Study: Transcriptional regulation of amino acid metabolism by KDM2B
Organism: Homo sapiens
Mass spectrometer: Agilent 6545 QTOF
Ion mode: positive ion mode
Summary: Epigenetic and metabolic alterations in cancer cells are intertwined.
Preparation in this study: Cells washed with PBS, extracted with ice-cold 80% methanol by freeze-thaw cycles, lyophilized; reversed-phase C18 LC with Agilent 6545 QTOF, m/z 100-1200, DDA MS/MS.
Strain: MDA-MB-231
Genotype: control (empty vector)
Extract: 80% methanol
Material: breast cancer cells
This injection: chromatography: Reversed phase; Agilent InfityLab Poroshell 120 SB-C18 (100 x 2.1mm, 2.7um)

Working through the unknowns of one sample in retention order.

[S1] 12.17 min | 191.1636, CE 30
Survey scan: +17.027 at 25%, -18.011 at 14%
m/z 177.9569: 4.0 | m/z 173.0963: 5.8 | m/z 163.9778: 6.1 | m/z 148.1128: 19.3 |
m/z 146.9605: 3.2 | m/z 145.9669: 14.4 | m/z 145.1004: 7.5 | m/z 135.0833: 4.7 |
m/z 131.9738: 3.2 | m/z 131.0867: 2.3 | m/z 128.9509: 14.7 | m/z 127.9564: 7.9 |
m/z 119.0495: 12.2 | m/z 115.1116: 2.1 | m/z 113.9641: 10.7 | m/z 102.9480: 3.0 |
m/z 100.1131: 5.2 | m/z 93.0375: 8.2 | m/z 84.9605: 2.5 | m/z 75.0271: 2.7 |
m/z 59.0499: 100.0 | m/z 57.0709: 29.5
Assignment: Likely formula C10H22O3 ([M+H]+, ion C10H23O3+). Class: Organooxygen compounds. This scan alone may not settle the call. (p = 0.78).
Annotated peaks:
- 59.0499: C3H7O+
- 57.0709: C4H9+
Possible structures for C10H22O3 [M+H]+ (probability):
- 1-(1-butoxypropan-2-yloxy)propan-2-ol, CCCCOCC(C)OCC(C)O, p=0.07
- 3-(3-butoxypropoxy)propan-1-ol, CCCCOCCCOCCCO (in silico), p=0.03
- not listed, p=0.90

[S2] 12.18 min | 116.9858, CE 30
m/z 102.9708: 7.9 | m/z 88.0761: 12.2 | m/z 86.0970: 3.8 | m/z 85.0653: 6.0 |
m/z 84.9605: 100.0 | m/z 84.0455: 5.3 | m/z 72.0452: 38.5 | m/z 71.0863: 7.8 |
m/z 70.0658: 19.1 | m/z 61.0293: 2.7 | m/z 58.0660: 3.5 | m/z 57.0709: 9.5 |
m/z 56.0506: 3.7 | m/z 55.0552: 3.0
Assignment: Neutral losses: CH4O to 84.9605. Formula: undetermined. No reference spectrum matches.

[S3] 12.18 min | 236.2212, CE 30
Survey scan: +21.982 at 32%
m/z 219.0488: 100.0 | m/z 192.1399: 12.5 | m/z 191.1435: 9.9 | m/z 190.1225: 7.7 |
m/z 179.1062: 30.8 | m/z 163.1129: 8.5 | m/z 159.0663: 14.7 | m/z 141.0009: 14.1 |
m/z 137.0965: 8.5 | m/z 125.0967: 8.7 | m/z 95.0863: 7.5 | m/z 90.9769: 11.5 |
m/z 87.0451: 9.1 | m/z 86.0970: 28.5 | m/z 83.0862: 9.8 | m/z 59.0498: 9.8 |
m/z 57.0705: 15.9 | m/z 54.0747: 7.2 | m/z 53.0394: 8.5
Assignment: Formula: undetermined. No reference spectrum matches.

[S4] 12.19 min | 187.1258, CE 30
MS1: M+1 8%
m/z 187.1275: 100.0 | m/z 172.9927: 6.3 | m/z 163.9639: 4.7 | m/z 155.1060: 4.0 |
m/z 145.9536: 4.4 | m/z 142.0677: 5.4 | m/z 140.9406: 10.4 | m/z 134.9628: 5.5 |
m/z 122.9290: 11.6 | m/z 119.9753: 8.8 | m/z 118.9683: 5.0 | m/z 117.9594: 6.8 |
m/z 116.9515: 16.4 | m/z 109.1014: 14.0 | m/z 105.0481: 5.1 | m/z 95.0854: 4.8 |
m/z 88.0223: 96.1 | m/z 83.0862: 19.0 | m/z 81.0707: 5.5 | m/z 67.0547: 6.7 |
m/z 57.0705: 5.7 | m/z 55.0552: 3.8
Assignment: [M+H]+ of C9H18N2S; best candidate, uncertain: 3-cyclohexyl-1,1-dimethylthiourea, CN(C)C(=S)NC1CCCCC1. (p = 0.60).
Annotated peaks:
- 187.1275: C9H19N2S+ precursor
- 109.1014: C8H13+ loss of CH6N2S
- 105.0481: C3H9N2S+ loss of C6H10
- 95.0854: C7H11+ loss of C2H8N2S
- 88.0223: C3H6NS+ loss of C6H13N
- 83.0862: C6H11+
- 81.0707: C6H9+
- 67.0547: C5H7+
- 57.0705: C4H9+
Possible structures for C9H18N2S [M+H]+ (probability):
- 3-cyclohexyl-1,1-dimethylthiourea, CN(C)C(=S)NC1CCCCC1, p=0.60
- not listed, p=0.40

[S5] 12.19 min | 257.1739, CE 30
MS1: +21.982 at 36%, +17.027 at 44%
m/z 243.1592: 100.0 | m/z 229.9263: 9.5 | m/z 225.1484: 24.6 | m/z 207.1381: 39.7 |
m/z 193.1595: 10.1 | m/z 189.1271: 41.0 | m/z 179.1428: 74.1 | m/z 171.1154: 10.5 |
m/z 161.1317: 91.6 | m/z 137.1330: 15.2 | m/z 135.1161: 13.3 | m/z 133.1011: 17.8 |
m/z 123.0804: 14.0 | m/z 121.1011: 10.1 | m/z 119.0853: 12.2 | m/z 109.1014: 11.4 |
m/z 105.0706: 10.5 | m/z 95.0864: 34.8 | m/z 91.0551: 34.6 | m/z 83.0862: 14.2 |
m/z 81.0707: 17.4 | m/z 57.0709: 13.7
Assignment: Tentatively the lipid FA 13:2;O2 methyl ester (C14H24O4, [M+H]+). (p = 0.55).
Annotated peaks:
- 243.1592: C13H23O4+ loss of CH2
- 225.1484: C13H21O3+ loss of CH4O
- 207.1381: C13H19O2+ loss of CH6O2
- 193.1595: C13H21O+ loss of CH2O2 + H2O
- 189.1271: C13H17O+ loss of CH8O3
- 179.1428: C12H19O+ loss of C2H6O3
- 137.1330: C10H17+
- 133.1011: C10H13+
- 123.0804: C8H11O+
- 121.1011: C9H13+
- 119.0853: C9H11+
- 109.1014: C8H13+
- 105.0706: C8H9+
- 95.0864: C7H11+
- 91.0551: C7H7+
- 83.0862: C6H11+
- 81.0707: C6H9+
- 57.0709: C4H9+

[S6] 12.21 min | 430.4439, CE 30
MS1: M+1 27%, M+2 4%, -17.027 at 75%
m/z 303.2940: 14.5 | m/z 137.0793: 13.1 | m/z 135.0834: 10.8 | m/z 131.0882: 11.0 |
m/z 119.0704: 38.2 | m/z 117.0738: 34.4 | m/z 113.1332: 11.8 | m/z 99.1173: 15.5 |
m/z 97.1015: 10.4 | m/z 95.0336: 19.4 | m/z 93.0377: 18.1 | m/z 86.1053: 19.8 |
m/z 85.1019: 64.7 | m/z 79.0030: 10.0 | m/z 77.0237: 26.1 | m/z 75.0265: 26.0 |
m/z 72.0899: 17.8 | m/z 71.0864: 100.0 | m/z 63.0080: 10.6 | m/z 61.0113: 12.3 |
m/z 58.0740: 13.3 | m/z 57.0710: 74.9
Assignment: Low-mass fragments fit 119.0704 C5H11O3+, 113.1332 C8H17+, 99.1173 C7H15+, 97.1015 C7H13+, 85.1019 C6H13+, 77.0237 C2H5O3+. Formula: undetermined. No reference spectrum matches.

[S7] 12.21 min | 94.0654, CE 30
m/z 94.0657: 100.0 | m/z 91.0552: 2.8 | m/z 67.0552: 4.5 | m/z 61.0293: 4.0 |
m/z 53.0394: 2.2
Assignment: Ion formula probably C6H8N+.

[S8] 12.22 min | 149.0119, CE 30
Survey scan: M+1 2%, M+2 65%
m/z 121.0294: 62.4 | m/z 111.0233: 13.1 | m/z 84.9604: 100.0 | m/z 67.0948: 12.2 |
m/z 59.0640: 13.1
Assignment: Reads as inorganic or metal-containing ion. This scan alone may not settle the call. (p = 0.78)

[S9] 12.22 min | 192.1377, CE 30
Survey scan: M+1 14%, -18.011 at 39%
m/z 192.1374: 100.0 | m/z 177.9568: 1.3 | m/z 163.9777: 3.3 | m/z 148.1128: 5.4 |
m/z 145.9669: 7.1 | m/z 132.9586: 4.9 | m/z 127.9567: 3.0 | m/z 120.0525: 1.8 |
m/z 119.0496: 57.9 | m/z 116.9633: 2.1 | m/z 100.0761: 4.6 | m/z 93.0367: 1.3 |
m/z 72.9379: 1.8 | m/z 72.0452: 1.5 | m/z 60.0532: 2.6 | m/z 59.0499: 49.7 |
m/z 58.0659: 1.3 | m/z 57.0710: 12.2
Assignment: Low-mass fragments fit 148.1128 C10H14N+, 100.0761 C5H10NO+. Formula: undetermined. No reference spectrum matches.

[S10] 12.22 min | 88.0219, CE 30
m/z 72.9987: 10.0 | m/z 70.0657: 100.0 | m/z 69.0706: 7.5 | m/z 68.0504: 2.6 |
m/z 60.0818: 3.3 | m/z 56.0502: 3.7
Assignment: Formula: undetermined. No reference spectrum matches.

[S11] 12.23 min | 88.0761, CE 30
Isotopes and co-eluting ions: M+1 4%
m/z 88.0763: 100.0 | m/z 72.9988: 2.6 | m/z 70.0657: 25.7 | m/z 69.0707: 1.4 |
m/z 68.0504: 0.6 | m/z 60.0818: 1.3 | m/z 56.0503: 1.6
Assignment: The ion is C4H10NO+. (p = 0.92).
Annotated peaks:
- 88.0763: C4H10NO+ precursor
- 70.0657: C4H8N+ loss of H2O
- 60.0818: C3H10N+ loss of CO
- 56.0503: C3H6N+ loss of CH4O
Possible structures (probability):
- Diethanolamine, OCCNCCO as [M+H-H2O]+, p=0.28
- 1,2-dimethylaziridin-2-ol, CN1CC1(C)O as [M+H]+, p=0.05
- 2-(1-Aziridinyl)ethanol, OCCN1CC1 as [M+H]+, p=0.04
- not listed, p=0.63

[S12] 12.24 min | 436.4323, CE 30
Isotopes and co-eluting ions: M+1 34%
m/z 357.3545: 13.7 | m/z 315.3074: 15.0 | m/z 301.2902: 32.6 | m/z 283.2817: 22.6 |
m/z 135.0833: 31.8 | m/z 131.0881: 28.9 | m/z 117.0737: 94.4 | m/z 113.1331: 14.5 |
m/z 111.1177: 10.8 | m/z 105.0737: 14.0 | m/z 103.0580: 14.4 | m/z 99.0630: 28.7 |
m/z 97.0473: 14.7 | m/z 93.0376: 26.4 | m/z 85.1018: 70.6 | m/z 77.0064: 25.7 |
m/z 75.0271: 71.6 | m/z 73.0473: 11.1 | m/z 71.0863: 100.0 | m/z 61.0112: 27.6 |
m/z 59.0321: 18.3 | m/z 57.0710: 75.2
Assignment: Low-mass fragments fit 113.1331 C8H17+, 111.1177 C8H15+, 85.1018 C6H13+. Formula: undetermined. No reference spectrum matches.

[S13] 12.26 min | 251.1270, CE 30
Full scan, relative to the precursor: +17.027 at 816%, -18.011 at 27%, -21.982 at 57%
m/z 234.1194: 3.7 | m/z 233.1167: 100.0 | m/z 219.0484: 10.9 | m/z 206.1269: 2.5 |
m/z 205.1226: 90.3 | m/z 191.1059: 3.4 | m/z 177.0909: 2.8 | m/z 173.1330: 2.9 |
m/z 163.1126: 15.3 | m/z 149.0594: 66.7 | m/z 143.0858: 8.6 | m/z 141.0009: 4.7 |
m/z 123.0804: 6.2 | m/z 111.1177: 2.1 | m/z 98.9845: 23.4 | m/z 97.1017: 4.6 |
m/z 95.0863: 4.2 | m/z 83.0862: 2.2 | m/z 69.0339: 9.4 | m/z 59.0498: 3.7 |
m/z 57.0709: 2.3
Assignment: The ion is C14H19O4+. This ion alone may not settle the call. (p = 0.98).
Annotated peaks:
- 205.1226: C13H17O2+ loss of CH2O2
- 163.1126: C11H15O+ loss of C3H4O3
- 149.0594: C9H9O2+
- 143.0858: C11H11+
- 123.0804: C8H11O+
- 97.1017: C7H13+
- 95.0863: C7H11+
- 69.0339: C4H5O+

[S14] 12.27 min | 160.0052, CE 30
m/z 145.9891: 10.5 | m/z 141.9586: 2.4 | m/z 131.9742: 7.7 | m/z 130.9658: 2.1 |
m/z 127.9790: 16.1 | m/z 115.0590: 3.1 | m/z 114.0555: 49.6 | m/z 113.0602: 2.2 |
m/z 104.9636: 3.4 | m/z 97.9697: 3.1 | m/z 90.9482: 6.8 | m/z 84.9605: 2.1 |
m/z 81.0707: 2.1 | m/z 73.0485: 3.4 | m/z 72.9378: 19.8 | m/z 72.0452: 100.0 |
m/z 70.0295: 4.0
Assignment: Reads as inorganic or metal-containing ion. (p = 0.80)

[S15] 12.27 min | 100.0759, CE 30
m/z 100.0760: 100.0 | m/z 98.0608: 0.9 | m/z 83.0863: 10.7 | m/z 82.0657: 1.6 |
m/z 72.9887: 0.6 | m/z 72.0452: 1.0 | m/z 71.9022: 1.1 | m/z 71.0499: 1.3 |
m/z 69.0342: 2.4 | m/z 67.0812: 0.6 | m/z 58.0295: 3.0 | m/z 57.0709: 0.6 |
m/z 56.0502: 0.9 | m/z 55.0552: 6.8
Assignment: Ion formula probably C5H10NO+. (p = 0.85).
Annotated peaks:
- 100.0760: C5H10NO+ precursor
- 82.0657: C5H8N+ loss of H2O
- 72.0452: C3H6NO+ loss of C2H4
- 71.0499: C4H7O+ loss of CH3N
- 69.0342: C4H5O+ loss of CH5N
- 58.0295: C2H4NO+ loss of C3H6
- 57.0709: C4H9+ loss of HNCO
- 56.0502: C3H6N+ loss of C2H4O
- 55.0552: C4H7+ loss of CH3NO

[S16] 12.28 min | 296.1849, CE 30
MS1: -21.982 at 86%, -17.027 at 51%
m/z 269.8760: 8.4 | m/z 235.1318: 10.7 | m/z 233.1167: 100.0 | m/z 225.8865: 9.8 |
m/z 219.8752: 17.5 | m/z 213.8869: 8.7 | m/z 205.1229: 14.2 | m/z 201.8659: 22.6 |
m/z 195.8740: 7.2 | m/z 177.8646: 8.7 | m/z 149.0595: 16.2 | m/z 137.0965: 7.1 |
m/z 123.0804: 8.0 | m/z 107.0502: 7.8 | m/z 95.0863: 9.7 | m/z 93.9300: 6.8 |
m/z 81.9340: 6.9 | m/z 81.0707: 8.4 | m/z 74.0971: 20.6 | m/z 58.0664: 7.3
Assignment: The ion is C16H26NO4+.

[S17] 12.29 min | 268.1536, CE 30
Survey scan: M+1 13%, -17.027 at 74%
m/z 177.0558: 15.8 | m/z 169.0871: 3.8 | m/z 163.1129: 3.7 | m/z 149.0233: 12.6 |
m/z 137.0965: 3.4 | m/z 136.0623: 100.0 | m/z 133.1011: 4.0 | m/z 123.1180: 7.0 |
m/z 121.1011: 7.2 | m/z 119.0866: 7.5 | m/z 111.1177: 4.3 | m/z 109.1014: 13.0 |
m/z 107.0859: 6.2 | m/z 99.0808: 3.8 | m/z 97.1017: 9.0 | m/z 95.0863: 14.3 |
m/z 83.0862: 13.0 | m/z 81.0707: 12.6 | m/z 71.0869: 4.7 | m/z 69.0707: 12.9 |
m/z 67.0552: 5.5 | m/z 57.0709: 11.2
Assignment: Ion formula probably C14H22NO4+. Some main peaks are unassigned, so the spectrum may be mixed.

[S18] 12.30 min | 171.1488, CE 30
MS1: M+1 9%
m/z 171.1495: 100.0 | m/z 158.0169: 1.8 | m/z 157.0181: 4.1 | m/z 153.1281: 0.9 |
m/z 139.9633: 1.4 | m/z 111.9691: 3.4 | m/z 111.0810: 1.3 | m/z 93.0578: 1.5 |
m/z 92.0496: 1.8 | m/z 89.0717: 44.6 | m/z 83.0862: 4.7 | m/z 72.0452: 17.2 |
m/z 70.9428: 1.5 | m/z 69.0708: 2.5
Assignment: [M+H]+ of C9H18N2O; best candidate, uncertain: 3-Cyclohexyl-1,1-dimethylurea, CN(C)C(=O)NC1CCCCC1. (p = 0.64).
Annotated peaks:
- 171.1495: C9H19N2O+ precursor
- 92.0496: C6H6N+ loss of C3H13NO
- 89.0717: C3H9N2O+ loss of C6H10
- 83.0862: C6H11+ loss of C3H8N2O
- 72.0452: C3H6NO+ loss of C6H13N
- 69.0708: C5H9+
Possible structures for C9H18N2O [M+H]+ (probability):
- 3-Cyclohexyl-1,1-dimethylurea, CN(C)C(=O)NC1CCCCC1, p=0.64
- not listed, p=0.36

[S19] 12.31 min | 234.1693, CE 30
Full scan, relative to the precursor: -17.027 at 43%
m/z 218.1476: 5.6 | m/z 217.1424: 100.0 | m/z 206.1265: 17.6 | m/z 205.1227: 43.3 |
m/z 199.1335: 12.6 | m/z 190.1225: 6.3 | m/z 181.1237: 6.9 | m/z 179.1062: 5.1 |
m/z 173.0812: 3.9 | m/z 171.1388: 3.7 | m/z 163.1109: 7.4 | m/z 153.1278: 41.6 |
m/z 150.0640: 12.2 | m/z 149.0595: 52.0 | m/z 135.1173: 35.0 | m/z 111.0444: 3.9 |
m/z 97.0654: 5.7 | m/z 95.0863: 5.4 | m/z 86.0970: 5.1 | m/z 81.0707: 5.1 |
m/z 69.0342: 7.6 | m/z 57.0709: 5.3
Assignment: The ion is C11H24NO4+.

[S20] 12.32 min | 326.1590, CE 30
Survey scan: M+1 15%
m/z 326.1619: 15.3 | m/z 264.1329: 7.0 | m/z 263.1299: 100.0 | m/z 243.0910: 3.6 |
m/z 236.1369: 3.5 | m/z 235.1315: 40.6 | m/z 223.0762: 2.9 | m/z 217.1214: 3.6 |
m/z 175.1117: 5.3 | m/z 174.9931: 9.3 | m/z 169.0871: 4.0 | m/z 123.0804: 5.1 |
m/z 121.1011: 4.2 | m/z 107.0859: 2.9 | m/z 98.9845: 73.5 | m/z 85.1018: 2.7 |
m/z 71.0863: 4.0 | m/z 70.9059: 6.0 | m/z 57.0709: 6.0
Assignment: Ion formula probably C16H24NO6+. The call may need more than this one scan.

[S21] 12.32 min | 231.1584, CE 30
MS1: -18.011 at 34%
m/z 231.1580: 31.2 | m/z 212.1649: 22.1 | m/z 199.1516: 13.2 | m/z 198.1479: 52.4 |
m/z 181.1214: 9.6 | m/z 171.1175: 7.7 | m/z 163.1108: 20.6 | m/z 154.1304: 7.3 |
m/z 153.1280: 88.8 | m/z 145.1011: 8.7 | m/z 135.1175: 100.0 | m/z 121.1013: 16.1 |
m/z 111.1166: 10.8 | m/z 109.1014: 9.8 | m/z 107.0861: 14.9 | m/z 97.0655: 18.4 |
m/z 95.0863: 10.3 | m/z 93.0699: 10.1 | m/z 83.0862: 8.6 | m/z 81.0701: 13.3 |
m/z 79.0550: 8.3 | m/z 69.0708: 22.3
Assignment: [M+H]+ of C12H22O4; probably Dodecanedioic acid, O=C(O)CCCCCCCCCCC(=O)O or a near isomer. (p = 0.76).
Annotated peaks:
- 231.1580: C12H23O4+ precursor
- 153.1280: C10H17O+ loss of C2H6O3
- 145.1011: C11H13+ loss of CH10O4
- 135.1175: C10H15+ loss of C2H8O4
- 121.1013: C9H13+
- 111.1166: C8H15+
- 109.1014: C8H13+
- 107.0861: C8H11+
- 97.0655: C6H9O+
- 95.0863: C7H11+
- 93.0699: C7H9+
- 83.0862: C6H11+
- 81.0701: C6H9+
- 79.0550: C6H7+
- 69.0708: C5H9+
Possible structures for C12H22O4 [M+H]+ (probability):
- Dodecanedioic acid, O=C(O)CCCCCCCCCCC(=O)O, p=0.36
- 11-methoxy-11-oxoundecanoic acid, COC(=O)CCCCCCCCCC(=O)O, p=0.21
- not listed, p=0.43

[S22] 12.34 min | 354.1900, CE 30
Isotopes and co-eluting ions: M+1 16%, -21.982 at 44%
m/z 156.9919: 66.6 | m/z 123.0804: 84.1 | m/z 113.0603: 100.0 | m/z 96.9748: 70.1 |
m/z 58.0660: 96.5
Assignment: [M+H]+ of C18H27NO6; best candidate, uncertain: C=C(C)C(=O)OCCN(CCOC(=O)C(=C)C)CCOC(=O)C(=C)C. (p = 0.56).
Annotated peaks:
- 123.0804: C8H11O+
- 113.0603: C6H9O2+
- 58.0660: C3H8N+
Possible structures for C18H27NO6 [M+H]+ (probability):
- C=C(C)C(=O)OCCN(CCOC(=O)C(=C)C)CCOC(=O)C(=C)C, p=0.56
- not listed, p=0.44
